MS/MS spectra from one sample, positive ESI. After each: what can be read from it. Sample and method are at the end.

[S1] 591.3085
strong (>30%): 466.2268 [C24H36NO6S+] 299.1352
medium (5-30%): 591.3075 [precursor] 589.2943 468.2346 467.2297 465.2173 464.2114 [C24H34NO6S+] 406.2061 [C22H32NO4S+] 344.1672 343.1608 300.1383 133.0835 89.0586
weak (<5%): 470.2593 421.2284 348.2017 346.1879 345.1754 180.1000 177.1097 166.0867
Interpretation: Tentative composition C31H47N2O7S+. The call may need more than this one scan. Confidence 0.52. RT 311 s.

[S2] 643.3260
strong (>30%): 180.1027 [C10H14NO2+]
medium (5-30%): 501.2368 500.2212 [C22H34N3O10+] 400.2232 375.1329 [C10H23N4O11+] 310.1316 308.1141 305.1870 303.1707 [C17H23N2O3+] 275.1746 [C16H23N2O2+] 209.0793 197.0774 181.1060 181.0842 177.1117 166.0879 [C9H12NO2+] 137.0585 133.0865 [C6H13O3+] 124.0792 123.0414 102.0678 89.0600 [C4H9O2+]
Interpretation: Tentative composition C28H47N6O11+. The call may need more than this one scan. Confidence 0.58. RT 316 s.

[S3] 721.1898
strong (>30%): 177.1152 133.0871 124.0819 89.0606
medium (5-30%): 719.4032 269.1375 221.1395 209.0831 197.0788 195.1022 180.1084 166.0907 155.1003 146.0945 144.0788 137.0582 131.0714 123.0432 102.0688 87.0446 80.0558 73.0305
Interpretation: Small ions: 89.0606 C4H9O2+, 87.0446 C4H7O2+. No confident formula. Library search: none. RT 321 s.

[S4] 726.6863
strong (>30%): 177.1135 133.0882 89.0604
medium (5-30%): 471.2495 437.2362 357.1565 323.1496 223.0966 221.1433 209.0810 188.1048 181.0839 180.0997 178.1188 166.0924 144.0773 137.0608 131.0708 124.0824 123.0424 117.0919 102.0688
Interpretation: Small ions: 89.0604 C4H9O2+. No confident formula. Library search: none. RT 321 s.

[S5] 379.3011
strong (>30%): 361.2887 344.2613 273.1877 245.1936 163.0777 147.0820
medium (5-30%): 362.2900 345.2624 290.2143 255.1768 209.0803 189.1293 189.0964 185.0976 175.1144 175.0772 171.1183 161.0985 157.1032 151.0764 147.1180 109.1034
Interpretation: Losses from the precursor: H2O to 361.2887, H2O + NH3 to 344.2613. No confident formula. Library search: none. RT 322 s.

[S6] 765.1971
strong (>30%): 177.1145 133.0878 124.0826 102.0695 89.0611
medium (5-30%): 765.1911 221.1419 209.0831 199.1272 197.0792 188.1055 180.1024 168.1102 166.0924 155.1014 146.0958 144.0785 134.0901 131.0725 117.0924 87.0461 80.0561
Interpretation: Small ions: 117.0924 C6H13O2+, 89.0611 C4H9O2+. No confident formula. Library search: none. RT 323 s.

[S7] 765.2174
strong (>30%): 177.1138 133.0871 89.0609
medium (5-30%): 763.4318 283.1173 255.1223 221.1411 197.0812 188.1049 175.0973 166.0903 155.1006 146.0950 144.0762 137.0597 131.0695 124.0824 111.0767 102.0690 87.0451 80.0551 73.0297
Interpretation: Small ions: 89.0609 C4H9O2+, 87.0451 C4H7O2+, 73.0297 C3H5O2+. No confident formula. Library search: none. RT 324 s.

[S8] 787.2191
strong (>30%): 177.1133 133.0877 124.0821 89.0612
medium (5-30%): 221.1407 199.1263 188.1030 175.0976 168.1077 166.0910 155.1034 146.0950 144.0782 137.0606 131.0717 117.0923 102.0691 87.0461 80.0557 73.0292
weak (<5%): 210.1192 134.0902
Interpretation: Small ions: 117.0923 C6H13O2+, 89.0612 C4H9O2+, 73.0292 C3H5O2+. No confident formula. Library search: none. RT 324 s.

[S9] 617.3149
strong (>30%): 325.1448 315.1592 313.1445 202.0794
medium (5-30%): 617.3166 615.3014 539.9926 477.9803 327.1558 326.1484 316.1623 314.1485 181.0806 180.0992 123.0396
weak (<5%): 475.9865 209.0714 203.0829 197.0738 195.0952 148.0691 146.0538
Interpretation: Tentative composition C33H44N4NaO6+. The selected precursor is its M+2 isotope peak. Confidence 0.57. RT 350 s.

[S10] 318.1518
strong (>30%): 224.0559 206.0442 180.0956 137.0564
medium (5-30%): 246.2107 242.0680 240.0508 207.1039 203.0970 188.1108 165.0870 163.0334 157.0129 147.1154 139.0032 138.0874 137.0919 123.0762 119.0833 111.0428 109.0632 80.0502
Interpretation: Losses from the precursor: C6H12O6 to 138.0874. Small ions: 80.0502 C5H6N+. No confident formula. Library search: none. RT 354 s.

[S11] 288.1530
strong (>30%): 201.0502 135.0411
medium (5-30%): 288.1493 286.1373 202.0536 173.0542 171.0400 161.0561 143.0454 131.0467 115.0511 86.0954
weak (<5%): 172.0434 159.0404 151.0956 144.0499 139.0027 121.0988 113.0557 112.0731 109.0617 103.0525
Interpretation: Small ions: 173.0542 C6H9N2O4+, 86.0954 C5H12N+. No confident formula. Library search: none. RT 360 s.

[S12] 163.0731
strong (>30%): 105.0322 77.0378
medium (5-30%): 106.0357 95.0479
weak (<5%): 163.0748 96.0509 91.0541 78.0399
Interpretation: No confident formula. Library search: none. RT 430 s.

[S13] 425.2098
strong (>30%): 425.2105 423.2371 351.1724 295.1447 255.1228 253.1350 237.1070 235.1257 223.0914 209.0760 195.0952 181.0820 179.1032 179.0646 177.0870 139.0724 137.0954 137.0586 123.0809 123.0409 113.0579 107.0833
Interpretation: Tentative composition C20H34NaO8+. This scan alone may not settle the call. RT 448 s.

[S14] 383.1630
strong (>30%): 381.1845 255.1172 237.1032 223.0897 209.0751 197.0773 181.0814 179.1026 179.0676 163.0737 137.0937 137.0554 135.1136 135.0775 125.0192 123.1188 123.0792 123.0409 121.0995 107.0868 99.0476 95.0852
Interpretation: Losses from the precursor: C6H10O4 to 237.1032. Small ions: 107.0868 C8H11+. Tentative formulas, best first: C18H27N2O5S+, score 0.09. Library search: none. RT 452 s.

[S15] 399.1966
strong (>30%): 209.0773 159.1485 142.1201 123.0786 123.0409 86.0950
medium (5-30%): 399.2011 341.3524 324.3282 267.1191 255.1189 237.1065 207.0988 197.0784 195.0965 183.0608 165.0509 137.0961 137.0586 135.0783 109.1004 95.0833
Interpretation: Small ions: 86.0950 C5H12N+. No confident formula. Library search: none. RT 500 s.

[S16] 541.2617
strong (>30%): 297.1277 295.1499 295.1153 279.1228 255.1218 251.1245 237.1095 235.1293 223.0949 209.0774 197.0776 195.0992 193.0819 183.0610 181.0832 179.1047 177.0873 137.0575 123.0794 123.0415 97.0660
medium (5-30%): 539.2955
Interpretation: Tentative formulas, best first: C25H42NaO11+, score 0.13. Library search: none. RT 570 s.

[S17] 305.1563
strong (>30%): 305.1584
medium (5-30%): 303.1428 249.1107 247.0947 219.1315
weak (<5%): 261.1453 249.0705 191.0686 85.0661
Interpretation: Small ions: 85.0661 C5H9O+. No confident formula. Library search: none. RT 774 s.

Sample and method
Organism: Homo sapiens
Mass spectrometer: maXis
Study design: Untargeted LC-MS/MS of human fecal swab extracts to test swab collection and wash extraction for a feeding study. Samples are fecal swabs, run with extraction blanks and standard mixes.
Sample: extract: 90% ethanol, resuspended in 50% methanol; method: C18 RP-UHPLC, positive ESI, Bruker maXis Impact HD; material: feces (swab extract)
Title: feeding study
